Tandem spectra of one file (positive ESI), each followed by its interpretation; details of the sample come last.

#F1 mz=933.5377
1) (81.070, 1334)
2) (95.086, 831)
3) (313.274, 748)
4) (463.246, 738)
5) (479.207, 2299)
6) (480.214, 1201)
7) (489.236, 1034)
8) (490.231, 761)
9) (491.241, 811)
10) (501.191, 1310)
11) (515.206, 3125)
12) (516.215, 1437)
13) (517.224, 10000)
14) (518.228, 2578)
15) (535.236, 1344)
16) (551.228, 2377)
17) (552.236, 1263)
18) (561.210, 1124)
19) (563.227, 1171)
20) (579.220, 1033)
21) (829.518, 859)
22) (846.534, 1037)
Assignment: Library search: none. No confident formula. By mass alone: 95.086 C7H11+, 81.070 C6H9+. Elutes at 10.0 min.

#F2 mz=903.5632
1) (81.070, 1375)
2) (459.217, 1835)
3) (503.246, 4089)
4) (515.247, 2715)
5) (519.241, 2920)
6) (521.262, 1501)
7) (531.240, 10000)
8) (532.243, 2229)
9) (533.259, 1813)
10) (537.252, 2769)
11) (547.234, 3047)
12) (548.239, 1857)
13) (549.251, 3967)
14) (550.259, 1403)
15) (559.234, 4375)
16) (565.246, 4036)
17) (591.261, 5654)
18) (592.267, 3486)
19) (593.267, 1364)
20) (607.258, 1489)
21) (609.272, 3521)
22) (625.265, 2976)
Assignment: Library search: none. No confident formula. By mass alone: 81.070 C6H9+. Elutes at 10.0 min.

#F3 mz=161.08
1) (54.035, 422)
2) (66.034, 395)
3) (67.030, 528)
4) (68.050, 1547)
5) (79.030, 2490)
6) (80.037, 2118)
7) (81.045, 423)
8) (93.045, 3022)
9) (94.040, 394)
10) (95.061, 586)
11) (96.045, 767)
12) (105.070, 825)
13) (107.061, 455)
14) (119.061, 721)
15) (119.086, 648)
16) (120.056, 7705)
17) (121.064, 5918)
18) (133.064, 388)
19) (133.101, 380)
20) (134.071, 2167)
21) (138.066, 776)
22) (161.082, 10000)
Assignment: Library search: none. No confident formula. By mass alone: 107.061 C6H7N2+, 96.045 C5H6NO+, 95.061 C5H7N2+, 94.040 C4H4N3+, 93.045 C5H5N2+, 81.045 C4H5N2+, 79.030 C4H3N2+, 68.050 C4H6N+, 67.030 C3H3N2+. Elutes at 10.0 min.

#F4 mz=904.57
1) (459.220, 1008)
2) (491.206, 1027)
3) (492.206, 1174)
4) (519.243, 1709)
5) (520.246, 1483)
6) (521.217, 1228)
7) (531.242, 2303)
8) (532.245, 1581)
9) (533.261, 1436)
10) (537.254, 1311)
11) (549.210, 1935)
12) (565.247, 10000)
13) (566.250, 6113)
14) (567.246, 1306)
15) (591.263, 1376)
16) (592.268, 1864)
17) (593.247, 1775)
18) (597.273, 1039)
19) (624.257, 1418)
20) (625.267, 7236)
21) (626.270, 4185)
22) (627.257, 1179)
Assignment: Tentative composition C55H75N4O7+. What was isolated is the M+1 isotope of that ion. Elutes at 10.0 min.

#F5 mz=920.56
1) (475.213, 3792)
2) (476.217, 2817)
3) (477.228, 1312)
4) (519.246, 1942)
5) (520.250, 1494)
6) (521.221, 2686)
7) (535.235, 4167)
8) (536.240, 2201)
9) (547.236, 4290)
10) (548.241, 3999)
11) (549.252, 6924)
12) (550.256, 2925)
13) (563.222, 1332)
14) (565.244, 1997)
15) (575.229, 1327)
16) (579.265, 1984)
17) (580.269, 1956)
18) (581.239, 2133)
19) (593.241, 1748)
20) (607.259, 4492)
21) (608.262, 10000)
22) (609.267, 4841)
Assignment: Ion C55H75N4O8+, likely [M+H]+ of C55H74N4O8; structure open. What was isolated is the M+1 isotope of that ion. Elutes at 10.0 min.

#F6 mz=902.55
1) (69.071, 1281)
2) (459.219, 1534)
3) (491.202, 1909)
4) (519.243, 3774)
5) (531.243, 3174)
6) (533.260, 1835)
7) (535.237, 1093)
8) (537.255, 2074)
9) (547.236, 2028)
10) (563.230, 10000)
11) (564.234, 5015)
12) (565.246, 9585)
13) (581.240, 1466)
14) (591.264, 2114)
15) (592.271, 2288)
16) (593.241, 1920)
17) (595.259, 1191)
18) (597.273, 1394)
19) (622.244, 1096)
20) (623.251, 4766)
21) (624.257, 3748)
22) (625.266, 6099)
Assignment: Tentative composition C55H73N4O7+. What was isolated is the M+1 isotope of that ion. Elutes at 10.0 min.

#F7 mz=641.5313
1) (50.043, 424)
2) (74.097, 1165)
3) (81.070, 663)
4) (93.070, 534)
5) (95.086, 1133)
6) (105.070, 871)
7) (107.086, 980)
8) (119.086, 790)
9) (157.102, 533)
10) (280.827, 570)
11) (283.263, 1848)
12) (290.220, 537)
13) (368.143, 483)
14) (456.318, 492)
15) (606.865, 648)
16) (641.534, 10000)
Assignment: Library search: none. No confident formula. By mass alone: 157.102 C12H13+, 119.086 C9H11+, 107.086 C8H11+, 105.070 C8H9+, 95.086 C7H11+, 93.070 C7H9+, 81.070 C6H9+. Elutes at 10.1 min.

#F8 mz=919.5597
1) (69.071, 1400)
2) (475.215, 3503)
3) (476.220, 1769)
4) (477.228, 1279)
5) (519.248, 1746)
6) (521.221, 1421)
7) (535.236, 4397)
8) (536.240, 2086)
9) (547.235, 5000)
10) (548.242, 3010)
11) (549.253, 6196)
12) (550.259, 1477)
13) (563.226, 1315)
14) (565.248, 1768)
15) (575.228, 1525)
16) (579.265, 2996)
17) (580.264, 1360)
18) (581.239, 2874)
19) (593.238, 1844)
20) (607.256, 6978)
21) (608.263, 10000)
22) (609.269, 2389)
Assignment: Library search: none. No confident formula. Elutes at 10.1 min.

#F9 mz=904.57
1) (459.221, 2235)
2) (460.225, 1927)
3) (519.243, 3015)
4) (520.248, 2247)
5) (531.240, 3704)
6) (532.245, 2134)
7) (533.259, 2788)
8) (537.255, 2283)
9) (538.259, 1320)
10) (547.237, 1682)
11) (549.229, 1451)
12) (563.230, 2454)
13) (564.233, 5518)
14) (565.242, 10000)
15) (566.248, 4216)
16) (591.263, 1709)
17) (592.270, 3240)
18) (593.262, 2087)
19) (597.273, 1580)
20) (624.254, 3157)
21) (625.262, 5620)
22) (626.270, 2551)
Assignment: Tentative composition C55H75N4O7+. What was isolated is the M+1 isotope of that ion. Elutes at 10.1 min.

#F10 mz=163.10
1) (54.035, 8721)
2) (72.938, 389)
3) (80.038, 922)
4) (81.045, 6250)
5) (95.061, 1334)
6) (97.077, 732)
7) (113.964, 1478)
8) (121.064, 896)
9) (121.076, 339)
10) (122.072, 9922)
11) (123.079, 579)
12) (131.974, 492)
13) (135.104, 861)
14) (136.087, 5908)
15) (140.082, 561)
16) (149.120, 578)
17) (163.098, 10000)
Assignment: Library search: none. No confident formula. By mass alone: 122.072 C6H8N3+, 95.061 C5H7N2+, 81.045 C4H5N2+. Elutes at 10.1 min.

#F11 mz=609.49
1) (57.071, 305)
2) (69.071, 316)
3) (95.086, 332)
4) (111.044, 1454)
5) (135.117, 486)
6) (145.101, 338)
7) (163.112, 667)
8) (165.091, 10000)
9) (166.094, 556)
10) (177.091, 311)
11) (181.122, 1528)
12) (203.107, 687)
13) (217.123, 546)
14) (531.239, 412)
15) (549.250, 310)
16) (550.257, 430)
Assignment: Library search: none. No confident formula. By mass alone: 163.112 C11H15O+, 111.044 C6H7O2+. Elutes at 10.1 min.

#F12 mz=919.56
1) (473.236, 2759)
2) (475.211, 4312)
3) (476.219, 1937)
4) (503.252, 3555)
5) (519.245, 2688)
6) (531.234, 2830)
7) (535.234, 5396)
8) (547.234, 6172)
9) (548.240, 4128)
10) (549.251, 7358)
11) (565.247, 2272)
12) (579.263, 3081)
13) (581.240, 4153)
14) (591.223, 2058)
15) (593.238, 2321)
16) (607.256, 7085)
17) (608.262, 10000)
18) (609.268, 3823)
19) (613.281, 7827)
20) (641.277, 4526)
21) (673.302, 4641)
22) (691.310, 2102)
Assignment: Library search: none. No confident formula. Elutes at 10.1 min.

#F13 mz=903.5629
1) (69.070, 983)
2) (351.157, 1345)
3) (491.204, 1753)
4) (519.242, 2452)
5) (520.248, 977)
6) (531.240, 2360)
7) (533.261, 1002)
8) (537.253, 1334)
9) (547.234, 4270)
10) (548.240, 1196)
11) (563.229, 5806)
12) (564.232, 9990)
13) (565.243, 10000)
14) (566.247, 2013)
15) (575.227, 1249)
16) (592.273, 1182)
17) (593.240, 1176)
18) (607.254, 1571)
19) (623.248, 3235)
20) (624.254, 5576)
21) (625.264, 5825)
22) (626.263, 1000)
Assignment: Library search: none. No confident formula. By mass alone: 69.070 C5H9+. Elutes at 10.1 min.

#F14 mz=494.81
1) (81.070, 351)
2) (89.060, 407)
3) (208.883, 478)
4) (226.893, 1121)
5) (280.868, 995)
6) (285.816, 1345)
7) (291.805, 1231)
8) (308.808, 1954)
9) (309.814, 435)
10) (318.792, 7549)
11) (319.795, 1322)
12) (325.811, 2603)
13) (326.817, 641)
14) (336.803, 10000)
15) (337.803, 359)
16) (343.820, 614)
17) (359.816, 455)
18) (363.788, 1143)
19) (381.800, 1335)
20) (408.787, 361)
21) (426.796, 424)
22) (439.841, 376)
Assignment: Reads as inorganic or metal-containing ion. Elutes at 10.1 min.

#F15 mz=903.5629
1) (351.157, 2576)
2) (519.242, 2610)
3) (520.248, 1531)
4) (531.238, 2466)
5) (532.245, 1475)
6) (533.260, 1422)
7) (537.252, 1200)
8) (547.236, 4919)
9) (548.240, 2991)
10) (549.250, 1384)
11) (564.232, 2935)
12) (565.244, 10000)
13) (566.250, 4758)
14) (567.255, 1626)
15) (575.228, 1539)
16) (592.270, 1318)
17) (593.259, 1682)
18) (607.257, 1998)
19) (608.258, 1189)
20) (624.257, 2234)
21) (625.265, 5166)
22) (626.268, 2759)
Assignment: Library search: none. No confident formula. Elutes at 10.1 min.

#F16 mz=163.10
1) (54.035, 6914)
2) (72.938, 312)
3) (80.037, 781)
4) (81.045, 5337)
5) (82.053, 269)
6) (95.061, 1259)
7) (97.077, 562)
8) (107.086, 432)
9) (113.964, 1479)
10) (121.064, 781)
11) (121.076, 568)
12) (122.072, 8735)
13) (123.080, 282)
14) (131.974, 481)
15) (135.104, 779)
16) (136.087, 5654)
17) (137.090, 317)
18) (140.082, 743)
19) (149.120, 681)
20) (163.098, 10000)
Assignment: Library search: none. No confident formula. By mass alone: 122.072 C6H8N3+, 95.061 C5H7N2+, 81.045 C4H5N2+. Elutes at 10.1 min.

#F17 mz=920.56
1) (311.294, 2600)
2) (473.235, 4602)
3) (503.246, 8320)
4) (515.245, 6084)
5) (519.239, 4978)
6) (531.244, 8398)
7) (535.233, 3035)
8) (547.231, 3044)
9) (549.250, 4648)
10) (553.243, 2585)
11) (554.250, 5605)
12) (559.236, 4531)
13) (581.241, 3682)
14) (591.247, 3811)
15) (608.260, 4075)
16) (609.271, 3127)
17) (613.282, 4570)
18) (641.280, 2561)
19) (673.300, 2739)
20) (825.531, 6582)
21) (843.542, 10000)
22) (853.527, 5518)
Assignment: Ion C55H75N4O8+, likely [M+H]+ of C55H74N4O8; structure open. What was isolated is the M+1 isotope of that ion. Elutes at 10.2 min.

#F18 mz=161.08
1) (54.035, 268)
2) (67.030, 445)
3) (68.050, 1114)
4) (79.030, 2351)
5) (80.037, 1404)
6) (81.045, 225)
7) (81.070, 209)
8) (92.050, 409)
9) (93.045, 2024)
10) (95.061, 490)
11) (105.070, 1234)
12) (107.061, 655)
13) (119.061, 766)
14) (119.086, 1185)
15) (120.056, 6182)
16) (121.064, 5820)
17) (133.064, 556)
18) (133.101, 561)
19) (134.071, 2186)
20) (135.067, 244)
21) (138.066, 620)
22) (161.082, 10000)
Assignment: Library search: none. No confident formula. By mass alone: 107.061 C6H7N2+, 93.045 C5H5N2+, 92.050 C6H6N+, 79.030 C4H3N2+, 67.030 C3H3N2+. Elutes at 10.2 min.

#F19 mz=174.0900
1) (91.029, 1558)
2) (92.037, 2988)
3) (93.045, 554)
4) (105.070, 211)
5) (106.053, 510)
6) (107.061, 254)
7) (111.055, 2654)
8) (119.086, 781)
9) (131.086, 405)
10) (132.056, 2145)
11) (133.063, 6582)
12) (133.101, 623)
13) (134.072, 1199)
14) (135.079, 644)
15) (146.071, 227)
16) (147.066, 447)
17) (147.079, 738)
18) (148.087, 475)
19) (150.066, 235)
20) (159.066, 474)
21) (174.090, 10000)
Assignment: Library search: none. No confident formula. By mass alone: 159.066 C8H7N4+, 147.066 C7H7N4+, 132.056 C7H6N3+, 131.086 C10H11+, 119.086 C9H11+. Elutes at 10.2 min.

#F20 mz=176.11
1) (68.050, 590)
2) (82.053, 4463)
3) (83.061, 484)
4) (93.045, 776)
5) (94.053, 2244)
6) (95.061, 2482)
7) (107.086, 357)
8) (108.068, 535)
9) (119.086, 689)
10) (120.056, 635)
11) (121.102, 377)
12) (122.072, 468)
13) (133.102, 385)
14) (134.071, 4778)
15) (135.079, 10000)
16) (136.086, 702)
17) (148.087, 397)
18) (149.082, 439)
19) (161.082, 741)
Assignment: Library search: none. No confident formula. Elutes at 10.2 min.

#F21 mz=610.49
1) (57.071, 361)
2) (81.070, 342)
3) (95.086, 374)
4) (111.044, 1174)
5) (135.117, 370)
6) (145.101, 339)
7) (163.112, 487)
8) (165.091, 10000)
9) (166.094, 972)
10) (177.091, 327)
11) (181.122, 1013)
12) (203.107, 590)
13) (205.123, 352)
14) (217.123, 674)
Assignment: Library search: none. No confident formula. By mass alone: 111.044 C6H7O2+. Elutes at 10.2 min.

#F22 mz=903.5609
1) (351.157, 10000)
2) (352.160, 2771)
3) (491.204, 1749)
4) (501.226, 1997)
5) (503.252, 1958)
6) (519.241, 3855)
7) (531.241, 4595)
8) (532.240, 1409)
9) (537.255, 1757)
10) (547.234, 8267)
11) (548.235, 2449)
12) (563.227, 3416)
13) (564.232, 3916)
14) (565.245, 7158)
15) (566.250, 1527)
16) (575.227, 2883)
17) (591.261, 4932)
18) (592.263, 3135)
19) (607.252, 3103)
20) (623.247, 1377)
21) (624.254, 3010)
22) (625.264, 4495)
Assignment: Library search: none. No confident formula. Elutes at 10.2 min.

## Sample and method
Organism or sample type: Euphorbiaceae
Acquired on: Q-Exactive Plus
Preparation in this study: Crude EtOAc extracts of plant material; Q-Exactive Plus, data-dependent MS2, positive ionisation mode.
Extract: ethyl acetate
Method: Q-Exactive Plus, ddMS2, positive mode
Material: plant crude extract
Setting: New Caledonia
Project: New Caledonian Euphorbiaceae part1
